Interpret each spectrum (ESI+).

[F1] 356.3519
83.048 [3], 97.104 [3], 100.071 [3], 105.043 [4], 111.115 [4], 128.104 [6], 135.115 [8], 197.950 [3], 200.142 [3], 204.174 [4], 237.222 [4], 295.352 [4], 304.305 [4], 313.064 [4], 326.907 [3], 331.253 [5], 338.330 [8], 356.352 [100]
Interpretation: Ion formula probably C22H46NO2+. Observed at 502 s.

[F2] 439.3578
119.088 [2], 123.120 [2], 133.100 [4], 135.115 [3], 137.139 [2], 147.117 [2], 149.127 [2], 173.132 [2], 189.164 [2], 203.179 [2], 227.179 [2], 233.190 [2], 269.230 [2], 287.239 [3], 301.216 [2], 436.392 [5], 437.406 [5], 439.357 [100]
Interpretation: Ion formula probably C30H47O2+. Observed at 492 s.

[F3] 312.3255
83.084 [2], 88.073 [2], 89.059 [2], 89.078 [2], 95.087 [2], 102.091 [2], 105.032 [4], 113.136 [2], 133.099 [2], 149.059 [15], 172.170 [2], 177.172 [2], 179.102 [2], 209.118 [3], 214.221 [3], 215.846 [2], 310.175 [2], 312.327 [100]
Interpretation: Ion formula probably C20H42NO+. A better scan would help confirm this. Observed at 496 s.

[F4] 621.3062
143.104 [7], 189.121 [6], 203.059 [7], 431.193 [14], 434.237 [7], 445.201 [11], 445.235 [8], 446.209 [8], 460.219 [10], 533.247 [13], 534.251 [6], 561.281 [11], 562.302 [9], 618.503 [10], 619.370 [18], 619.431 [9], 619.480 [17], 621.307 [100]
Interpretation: Ion formula probably C37H41N4O5+. A better scan would help confirm this. Observed at 495 s.

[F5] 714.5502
245.222 [5], 250.249 [10], 262.253 [100] C18H32N+, 263.256 [19], 264.263 [4], 272.258 [4] C16H34NO2+, 280.266 [15], 281.266 [6], 504.478 [6] C33H62NO2+, 516.479 [14], 517.486 [5], 518.496 [7], 534.487 [46] C34H64NO3+, 535.490 [19], 536.495 [5], 696.542 [53] C40H74NO8+ (loss of H2O), 697.540 [22], 698.546 [7]
Interpretation: A weak lead: HexCer 34:2;O3, C40H75NO9, [M+H]+. Observed at 509 s.

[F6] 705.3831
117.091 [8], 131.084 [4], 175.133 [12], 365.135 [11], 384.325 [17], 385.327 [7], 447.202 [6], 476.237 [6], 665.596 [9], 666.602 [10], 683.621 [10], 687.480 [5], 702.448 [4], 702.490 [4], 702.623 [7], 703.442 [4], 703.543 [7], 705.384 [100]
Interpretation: Ion formula probably C36H58NaO12+. A better scan would help confirm this. Observed at 488 s.

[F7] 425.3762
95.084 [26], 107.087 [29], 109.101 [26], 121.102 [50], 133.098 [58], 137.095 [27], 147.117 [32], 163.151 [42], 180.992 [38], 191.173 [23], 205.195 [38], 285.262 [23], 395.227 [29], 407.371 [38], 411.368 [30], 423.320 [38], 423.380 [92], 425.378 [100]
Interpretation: Composition C30H49O+; not identified further. A better scan would help confirm this. Much of the strong signal is not assigned to this ion. Observed at 488 s.

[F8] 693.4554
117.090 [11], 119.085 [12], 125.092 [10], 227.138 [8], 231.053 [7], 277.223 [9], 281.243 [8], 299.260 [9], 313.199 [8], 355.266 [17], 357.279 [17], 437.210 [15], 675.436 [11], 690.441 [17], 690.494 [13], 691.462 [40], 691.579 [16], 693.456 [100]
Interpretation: Composition C37H66NaO10+; not identified further. A better scan would help confirm this. Observed at 488 s.

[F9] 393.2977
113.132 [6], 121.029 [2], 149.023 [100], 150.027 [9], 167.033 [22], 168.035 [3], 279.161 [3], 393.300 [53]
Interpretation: By mass alone: 113.132 C8H17+. Candidate ion formulas, none certain: C22H42NaO4+ 0.10. Observed at 498 s.

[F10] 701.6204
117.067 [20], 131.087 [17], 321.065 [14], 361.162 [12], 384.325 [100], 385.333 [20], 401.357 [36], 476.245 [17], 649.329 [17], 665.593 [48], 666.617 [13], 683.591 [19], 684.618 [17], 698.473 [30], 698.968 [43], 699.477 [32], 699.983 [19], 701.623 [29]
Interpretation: Composition C44H81N2O4+; not identified further. A better scan would help confirm this. Observed at 488 s.

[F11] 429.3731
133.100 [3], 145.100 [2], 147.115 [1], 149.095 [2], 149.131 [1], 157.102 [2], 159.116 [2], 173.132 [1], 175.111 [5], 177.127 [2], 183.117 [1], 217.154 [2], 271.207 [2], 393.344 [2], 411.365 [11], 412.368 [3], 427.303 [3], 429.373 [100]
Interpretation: Composition C29H49O2+; not identified further. A better scan would help confirm this. Observed at 509 s.

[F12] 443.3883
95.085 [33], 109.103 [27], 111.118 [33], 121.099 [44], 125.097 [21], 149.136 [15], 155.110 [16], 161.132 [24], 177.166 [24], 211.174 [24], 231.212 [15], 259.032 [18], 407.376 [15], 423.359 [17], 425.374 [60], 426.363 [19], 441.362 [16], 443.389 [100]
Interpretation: Ion formula probably C30H51O2+. Observed at 498 s.

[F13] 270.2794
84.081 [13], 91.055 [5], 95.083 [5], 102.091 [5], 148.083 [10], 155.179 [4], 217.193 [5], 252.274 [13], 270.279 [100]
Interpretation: Ion formula probably C17H36NO+. Observed at 489 s.

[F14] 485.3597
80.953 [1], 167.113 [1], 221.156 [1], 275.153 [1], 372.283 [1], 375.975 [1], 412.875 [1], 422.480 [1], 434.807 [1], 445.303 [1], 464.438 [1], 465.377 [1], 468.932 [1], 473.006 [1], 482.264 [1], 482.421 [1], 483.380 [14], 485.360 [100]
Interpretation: Ion formula probably C29H50NaO4+. This ion alone may not settle the call. Observed at 509 s.

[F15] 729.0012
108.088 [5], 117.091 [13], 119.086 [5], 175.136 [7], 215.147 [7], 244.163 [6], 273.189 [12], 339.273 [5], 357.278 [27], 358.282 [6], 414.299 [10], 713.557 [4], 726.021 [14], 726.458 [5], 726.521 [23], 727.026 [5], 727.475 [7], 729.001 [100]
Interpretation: By mass alone: 119.086 C9H11+, 117.091 C6H13O2+. Observed at 491 s.

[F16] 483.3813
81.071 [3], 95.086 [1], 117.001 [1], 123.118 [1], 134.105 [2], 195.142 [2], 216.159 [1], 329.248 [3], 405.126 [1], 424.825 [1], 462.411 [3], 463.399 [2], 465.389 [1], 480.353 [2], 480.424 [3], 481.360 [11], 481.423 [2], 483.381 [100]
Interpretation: Ion formula probably C32H51O3+. A better scan would help confirm this. Observed at 495 s.

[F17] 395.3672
81.070 [8] C6H9+, 83.085 [3] C6H11+, 95.085 [5] C7H11+, 107.085 [4] C8H11+, 119.085 [3] C9H11+, 131.084 [6], 133.101 [12] C10H13+, 145.100 [20], 147.117 [11] C11H15+, 157.102 [5] C12H13+, 159.117 [18] C12H15+, 161.133 [4] C12H17+, 173.131 [6], 199.147 [4] C15H19+, 213.163 [5] C16H21+, 241.194 [4], 275.274 [4] C20H35+, 395.367 [100] precursor
Interpretation: Ion formula probably C29H47+. Likely class: Steroids and steroid derivatives. Observed at 500 s.
Possible structures (probability): Ikshusterol, CCC(CCC(C)C1CCC2C3C(O)C=C4CC(O)CCC4(C)C3CCC12C)C(C)C as [M+H-2H2O]+: 0.19; Stigmast-4-ene-3,6-diol, CCC(CCC(C)C1CCC2C3CC(O)C4=CC(O)CCC4(C)C3CCC12C)C(C)C as [M+H-2H2O]+: 0.04; CCC(CCC(C)C1CCC2C3C=CC4=CC=CCC4(C)C3CCC12C)C(C)C as [M+H]+: 0.04; not listed: 0.73

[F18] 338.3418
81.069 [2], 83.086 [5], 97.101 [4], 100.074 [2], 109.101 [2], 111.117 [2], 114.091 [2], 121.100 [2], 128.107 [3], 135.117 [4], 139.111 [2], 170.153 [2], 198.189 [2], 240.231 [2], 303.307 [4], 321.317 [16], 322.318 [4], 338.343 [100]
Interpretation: Composition C22H44NO+; not identified further. Observed at 499 s.

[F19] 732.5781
87.044 [6] C4H7O2+, 99.081 [6] C6H11O+, 117.091 [16] C6H13O2+, 175.133 [21] C9H19O3+, 215.179 [6] C16H23+, 233.172 [13], 252.161 [6], 337.110 [8], 339.271 [10], 414.299 [100] C26H40NO3+, 415.304 [23], 432.311 [12] C26H42NO4+, 714.567 [8] C44H76NO6+ (loss of H2O), 715.574 [6], 729.500 [6], 730.468 [6], 730.539 [7], 732.576 [12] precursor
Interpretation: Ion formula probably C44H78NO7+. Observed at 501 s.

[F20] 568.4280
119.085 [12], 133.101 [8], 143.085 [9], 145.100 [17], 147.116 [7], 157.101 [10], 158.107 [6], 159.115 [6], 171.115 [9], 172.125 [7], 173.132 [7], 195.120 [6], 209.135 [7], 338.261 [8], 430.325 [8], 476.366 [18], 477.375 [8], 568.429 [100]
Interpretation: By mass alone: 173.132 C13H17+, 157.101 C12H13+, 145.100 C11H13+, 143.085 C11H11+, 133.101 C10H13+. Observed at 493 s.

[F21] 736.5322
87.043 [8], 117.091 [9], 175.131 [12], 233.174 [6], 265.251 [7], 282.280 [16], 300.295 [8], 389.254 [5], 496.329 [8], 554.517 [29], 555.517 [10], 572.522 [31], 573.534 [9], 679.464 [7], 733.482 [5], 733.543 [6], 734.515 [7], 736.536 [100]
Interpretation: Composition C40H75NNaO9+; not identified further. This ion alone may not settle the call. Observed at 510 s.

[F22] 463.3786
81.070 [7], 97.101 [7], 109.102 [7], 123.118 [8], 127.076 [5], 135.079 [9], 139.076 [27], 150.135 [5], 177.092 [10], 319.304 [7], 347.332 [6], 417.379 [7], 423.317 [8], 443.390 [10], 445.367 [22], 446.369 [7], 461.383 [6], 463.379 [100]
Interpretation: Composition C29H51O4+; not identified further. Observed at 508 s.

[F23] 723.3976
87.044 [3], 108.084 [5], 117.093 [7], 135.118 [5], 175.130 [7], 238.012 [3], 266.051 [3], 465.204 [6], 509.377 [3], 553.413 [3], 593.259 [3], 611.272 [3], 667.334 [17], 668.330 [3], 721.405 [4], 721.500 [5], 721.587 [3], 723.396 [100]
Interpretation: Losses from the precursor: C4H8 to 667.334. By mass alone: 87.044 C4H7O2+. Observed at 504 s.

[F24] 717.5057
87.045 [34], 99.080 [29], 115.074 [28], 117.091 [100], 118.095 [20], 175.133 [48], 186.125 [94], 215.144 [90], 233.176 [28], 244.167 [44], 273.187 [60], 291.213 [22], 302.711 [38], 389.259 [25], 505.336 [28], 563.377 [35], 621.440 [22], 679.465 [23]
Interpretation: By mass alone: 117.091 C6H13O2+, 87.045 C4H7O2+. Observed at 493 s.

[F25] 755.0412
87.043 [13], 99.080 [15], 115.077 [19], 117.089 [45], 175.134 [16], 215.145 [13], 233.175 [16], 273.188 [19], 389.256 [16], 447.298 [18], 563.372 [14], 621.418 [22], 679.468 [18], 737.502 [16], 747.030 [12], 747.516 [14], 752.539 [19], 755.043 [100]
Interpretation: By mass alone: 99.080 C6H11O+, 87.043 C4H7O2+. Observed at 505 s.

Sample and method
Organism: Homo sapiens
Mass spectrometer: maXis
Preparation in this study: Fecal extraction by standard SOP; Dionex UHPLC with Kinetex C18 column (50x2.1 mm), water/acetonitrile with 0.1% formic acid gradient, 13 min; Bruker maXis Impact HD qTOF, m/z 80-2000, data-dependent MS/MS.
This injection: material: feces
Project: Danone fermentation study
Tags: fecal, fermentation, fermented foods
